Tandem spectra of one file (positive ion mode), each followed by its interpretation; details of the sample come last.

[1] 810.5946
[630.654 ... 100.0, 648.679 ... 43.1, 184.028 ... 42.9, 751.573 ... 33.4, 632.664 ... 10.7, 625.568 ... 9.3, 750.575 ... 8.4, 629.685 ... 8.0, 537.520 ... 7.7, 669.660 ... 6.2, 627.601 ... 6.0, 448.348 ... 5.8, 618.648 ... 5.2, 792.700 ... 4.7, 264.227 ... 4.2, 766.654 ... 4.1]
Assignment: A weak lead: PC 38:4, C46H85NO8P, [M]+. This scan alone may not settle the call. Observed at 59.6 min.
Peak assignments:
  750.575: C44H81NO6P+ loss of C2H4O2
  630.654: C43H84NO+
  448.348: C24H51NO4P+

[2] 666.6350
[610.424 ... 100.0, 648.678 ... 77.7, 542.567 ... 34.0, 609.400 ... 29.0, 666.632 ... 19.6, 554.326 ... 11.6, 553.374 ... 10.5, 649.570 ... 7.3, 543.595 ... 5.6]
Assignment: Tentative composition C42H84NO4+. This scan alone may not settle the call. Some main peaks are unassigned, so the spectrum may be mixed. Observed at 59.4 min.

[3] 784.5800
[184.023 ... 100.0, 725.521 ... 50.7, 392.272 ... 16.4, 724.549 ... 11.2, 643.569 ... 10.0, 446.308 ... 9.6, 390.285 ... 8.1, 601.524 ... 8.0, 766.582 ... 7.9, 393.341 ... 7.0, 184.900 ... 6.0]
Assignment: Tentative composition C44H83NO8P+. Class: Glycerophospholipids. Observed at 59.6 min.
Peak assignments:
  643.569: C42H75O4+
  184.023: C7H6NO5+

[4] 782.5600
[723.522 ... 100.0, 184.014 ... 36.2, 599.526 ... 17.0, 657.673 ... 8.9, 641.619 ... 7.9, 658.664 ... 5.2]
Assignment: A weak lead: PC 34:1, C42H82NO8P, [M+Na]+. This scan alone may not settle the call. Observed at 59.3 min.

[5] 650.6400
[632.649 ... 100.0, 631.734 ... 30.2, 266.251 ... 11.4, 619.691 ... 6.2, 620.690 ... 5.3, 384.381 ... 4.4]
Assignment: Tentative composition C42H84NO3+. This scan alone may not settle the call. Some main peaks are unassigned, so the spectrum may be mixed. Observed at 59.4 min.

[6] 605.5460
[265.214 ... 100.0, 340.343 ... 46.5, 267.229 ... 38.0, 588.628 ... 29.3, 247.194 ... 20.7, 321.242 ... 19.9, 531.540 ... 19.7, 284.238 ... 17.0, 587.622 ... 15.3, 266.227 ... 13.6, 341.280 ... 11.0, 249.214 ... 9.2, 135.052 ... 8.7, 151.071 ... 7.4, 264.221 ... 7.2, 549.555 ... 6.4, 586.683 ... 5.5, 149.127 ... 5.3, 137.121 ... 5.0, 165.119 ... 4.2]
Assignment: The ion is C39H73O4+. This scan alone may not settle the call. Observed at 59.3 min.

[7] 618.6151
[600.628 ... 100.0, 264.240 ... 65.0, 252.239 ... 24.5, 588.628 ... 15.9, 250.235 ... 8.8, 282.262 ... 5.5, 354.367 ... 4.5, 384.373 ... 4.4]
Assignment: The ion is C41H80NO2+. This scan alone may not settle the call. Some main peaks are unassigned, so the spectrum may be mixed. Observed at 59.5 min.

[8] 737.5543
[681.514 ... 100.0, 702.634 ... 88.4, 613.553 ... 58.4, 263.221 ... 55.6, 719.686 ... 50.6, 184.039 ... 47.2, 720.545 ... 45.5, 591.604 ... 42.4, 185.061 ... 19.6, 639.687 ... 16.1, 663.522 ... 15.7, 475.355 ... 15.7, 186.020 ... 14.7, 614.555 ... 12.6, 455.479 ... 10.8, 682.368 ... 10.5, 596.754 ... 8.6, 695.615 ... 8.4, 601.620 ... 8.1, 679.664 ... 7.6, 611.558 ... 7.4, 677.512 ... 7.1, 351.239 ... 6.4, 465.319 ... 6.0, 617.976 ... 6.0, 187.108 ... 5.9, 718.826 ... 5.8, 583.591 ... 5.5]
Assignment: Probably SM 37:5;O2, C42H77N2O6P, as [M+H]+. This scan alone may not settle the call. Observed at 59.4 min.
Peak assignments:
  583.591: C40H75N2+
  455.479: C30H63O2+
  187.108: C8H15N2O3+
  185.061: C12H9O2+
  184.039: C11H6NO2+

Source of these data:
Source: Homo sapiens
Mass spectrometer: LTQ Orbitrap Velos
Preparation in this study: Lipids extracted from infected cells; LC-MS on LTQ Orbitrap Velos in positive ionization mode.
Material: cells
Treatment: mock infection
Method: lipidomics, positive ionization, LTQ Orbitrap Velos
Time: 12 h post-infection
Strain: 2B4
Dose: MOI 5
Project: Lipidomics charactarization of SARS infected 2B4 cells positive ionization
Tags: proteomics
